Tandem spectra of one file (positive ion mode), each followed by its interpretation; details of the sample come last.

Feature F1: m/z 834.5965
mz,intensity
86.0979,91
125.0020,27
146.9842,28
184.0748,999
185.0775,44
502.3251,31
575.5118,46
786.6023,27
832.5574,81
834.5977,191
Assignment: Ion C48H85NO8P+, likely [M+H]+ of C48H84NO8P; structure open. Likely class: Glycerophospholipids. tR 643 s.
Peaks:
86.0979 C5H12N+
184.0748 C5H15NO4P+
834.5977 C48H85NO8P+ (precursor)

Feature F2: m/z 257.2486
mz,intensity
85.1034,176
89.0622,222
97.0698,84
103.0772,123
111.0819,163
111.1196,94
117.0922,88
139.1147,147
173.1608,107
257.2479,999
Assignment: Tentative composition C16H33O2+. tR 649 s.

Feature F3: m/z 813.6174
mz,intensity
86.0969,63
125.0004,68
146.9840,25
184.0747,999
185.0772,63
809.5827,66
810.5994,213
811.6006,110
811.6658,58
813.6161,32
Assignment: Tentative composition C45H86N2O8P+. Another ion of the same compound would help confirm this. tR 655 s.
Peaks:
86.0969 C5H12N+
125.0004 C2H6O4P+
184.0747 C5H15NO4P+
813.6161 C45H86N2O8P+ (precursor)

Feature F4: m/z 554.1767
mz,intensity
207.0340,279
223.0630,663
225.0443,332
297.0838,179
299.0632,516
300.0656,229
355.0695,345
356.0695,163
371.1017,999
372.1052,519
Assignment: Reads as siloxane background ion. tR 658 s.

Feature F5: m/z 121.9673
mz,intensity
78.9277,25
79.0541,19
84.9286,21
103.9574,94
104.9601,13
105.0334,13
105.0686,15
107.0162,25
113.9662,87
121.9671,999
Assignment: Reads as inorganic or metal-containing ion. tR 658 s.

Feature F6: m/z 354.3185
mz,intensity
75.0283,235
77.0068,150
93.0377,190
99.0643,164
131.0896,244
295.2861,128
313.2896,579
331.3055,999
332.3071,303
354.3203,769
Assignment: No formula scored well. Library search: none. tR 659 s.

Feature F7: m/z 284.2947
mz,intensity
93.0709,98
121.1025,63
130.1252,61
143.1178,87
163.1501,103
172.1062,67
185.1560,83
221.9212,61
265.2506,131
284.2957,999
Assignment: Tentative composition C18H38NO+. tR 661 s.

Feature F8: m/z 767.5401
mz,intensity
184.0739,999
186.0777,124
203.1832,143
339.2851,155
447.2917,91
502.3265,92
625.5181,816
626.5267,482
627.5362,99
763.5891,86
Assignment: Tentative composition C43H77NO8P+. Likely class: Glycerophospholipids. What was isolated is the M+1 isotope of that ion. tR 664 s.

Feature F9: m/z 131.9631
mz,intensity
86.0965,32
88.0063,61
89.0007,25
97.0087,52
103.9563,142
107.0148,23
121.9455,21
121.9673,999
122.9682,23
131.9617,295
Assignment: Reads as inorganic or metal-containing ion. tR 665 s.

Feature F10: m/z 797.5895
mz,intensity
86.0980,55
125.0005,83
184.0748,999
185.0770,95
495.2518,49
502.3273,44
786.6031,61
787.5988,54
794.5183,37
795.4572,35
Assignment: Tentative composition C45H83NO8P+. tR 666 s.

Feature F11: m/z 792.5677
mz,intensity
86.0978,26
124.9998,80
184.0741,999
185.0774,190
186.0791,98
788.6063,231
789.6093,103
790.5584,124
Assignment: A weak lead: PC 34:2;O2, C42H80NO10P, [M+H]+. What was isolated is the M+2 isotope of that ion. tR 666 s.

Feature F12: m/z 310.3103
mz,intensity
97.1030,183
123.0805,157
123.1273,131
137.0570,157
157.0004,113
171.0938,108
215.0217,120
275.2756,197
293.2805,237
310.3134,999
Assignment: Tentative composition C20H40NO+. tR 666 s.

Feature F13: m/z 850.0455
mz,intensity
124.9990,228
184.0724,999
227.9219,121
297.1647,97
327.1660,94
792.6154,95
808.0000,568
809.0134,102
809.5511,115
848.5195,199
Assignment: Precursor loses C3H6 to 808.0000. No formula scored well. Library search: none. tR 667 s.

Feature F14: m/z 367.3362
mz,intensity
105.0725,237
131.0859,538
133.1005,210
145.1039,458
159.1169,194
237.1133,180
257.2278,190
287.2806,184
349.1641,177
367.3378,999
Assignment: Tentative composition C27H43+. tR 675 s.

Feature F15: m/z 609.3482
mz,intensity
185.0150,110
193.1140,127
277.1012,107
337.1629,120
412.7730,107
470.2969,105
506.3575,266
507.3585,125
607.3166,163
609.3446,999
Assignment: No formula scored well. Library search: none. tR 675 s.

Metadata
Organism: Mus musculus
Mass spectrometer: maXis 4G
Preparation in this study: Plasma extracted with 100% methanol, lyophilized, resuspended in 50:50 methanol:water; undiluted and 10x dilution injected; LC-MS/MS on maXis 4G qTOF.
Material: portal vein blood plasma
Setting: specific-pathogen-free
Dose: 10x dilution
Extract: methanol
Dataset: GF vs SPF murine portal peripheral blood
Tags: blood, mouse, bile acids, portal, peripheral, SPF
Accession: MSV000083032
